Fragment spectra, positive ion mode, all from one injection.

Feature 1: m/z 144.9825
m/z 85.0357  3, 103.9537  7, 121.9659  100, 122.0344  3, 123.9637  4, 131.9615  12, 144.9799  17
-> Likely inorganic or metal-containing ion. Eluted at 10.0 min.

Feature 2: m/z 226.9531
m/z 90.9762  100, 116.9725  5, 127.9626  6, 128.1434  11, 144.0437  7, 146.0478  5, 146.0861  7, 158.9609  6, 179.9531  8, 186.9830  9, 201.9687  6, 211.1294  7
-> Probably not a sample metabolite as such: salt cluster ion, C3HO4F3Na3+. Eluted at 10.0 min.

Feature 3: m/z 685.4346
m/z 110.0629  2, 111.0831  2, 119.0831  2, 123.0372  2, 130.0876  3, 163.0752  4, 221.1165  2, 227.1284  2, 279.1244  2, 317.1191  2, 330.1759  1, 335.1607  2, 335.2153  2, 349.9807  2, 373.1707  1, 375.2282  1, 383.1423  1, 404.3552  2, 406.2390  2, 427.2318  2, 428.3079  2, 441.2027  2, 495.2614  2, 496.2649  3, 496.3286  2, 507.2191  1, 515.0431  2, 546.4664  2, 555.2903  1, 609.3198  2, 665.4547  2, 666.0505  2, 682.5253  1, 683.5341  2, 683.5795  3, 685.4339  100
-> The ion is C42H63NaO4P+. Another ion of the same compound would help confirm this. Eluted at 9.9 min.
